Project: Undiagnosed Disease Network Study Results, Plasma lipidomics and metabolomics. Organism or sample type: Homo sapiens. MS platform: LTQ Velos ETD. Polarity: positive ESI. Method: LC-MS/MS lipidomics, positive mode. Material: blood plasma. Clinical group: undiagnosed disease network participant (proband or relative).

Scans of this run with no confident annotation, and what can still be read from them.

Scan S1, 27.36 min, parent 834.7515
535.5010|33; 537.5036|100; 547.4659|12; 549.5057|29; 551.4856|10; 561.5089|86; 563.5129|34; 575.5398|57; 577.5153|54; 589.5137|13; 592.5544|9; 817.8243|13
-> Ion formula C52H100NO6+; adduct and structure open. This scan alone may not settle the call.

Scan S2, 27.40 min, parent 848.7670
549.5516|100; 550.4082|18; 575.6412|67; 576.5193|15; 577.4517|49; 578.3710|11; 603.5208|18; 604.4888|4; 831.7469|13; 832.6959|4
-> Best ion formula, uncertain: C53H102NO6+.

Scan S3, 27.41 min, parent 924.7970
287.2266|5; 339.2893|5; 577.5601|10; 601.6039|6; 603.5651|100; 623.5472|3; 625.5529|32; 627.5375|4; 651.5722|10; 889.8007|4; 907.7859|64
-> Ion formula C59H106NO6+; adduct and structure open. This scan alone may not settle the call.

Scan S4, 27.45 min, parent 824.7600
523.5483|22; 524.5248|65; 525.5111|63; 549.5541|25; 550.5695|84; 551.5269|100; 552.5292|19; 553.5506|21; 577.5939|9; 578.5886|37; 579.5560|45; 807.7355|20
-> Best ion formula, uncertain: C51H100NO6+. The selected precursor is its M+2 isotope peak.

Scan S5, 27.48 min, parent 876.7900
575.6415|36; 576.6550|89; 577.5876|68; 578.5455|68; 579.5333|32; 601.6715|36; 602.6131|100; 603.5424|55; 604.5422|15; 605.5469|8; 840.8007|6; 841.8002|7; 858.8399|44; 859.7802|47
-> Best ion formula, uncertain: C55H104NO6+. The selected precursor is its M+2 isotope peak.

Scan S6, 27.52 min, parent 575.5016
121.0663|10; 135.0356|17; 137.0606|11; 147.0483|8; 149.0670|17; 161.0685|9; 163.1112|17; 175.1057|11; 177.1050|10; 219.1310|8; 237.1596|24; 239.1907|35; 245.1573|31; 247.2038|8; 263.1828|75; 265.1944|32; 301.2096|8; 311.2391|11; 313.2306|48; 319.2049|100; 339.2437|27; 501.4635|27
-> Ion formula C37H67O4+; adduct and structure open. This scan alone may not settle the call. Some main peaks are unassigned, so the spectrum may be mixed.

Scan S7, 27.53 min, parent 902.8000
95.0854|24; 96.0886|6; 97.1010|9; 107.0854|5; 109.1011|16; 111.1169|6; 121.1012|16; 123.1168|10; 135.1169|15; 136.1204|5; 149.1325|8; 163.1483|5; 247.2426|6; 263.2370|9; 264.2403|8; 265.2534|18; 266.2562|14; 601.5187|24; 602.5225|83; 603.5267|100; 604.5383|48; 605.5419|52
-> Low-mass fragments fit 163.1483 C12H19+, 149.1325 C11H17+, 135.1169 C10H15+, 123.1168 C9H15+, 121.1012 C9H13+, 111.1169 C8H15+, 109.1011 C8H13+, 107.0854 C8H11+, 97.1010 C7H13+, 95.0854 C7H11+. No confident formula. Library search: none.

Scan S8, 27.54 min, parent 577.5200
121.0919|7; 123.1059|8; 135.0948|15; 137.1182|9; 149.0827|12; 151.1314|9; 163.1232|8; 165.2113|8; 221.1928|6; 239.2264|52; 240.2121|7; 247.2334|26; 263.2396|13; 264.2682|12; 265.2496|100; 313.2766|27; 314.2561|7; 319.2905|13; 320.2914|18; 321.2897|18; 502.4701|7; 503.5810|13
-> Best ion formula, uncertain: C37H69O4+. This scan alone may not settle the call. Some main peaks are unassigned, so the spectrum may be mixed.

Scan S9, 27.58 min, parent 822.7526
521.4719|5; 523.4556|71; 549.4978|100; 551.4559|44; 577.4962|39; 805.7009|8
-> Best ion formula, uncertain: C51H100NO6+.

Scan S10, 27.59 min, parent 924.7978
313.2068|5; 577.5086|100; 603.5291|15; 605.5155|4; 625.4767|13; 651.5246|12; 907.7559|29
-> Best ion formula, uncertain: C59H106NO6+.
Peaks:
577.5086 C36H67NO4+•
651.5246 C42H69NO4+•

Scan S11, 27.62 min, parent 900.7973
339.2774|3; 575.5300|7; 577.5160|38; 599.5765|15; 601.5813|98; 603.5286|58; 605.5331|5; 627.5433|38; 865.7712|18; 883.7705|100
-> Ion formula C57H106NO6+; adduct and structure open.

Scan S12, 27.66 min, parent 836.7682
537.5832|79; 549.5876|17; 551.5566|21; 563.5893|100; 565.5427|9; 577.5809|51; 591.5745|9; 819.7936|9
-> Best ion formula, uncertain: C52H102NO6+. This scan alone may not settle the call.

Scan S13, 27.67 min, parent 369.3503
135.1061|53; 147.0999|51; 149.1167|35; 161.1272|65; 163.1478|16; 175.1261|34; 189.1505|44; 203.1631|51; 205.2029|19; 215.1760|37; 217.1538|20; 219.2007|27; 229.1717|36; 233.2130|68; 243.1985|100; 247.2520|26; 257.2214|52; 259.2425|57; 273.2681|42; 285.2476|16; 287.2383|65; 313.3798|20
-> Ion formula C27H45+; adduct and structure open. This scan alone may not settle the call. Some main peaks are unassigned, so the spectrum may be mixed.

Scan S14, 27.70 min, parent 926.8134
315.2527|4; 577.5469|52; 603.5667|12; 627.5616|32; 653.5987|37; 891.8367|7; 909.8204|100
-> Best ion formula, uncertain: C59H108NO6+. This scan alone may not settle the call.

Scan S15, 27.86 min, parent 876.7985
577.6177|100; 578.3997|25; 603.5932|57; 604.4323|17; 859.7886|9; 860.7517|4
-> Best ion formula, uncertain: C55H106NO6+. This scan alone may not settle the call.
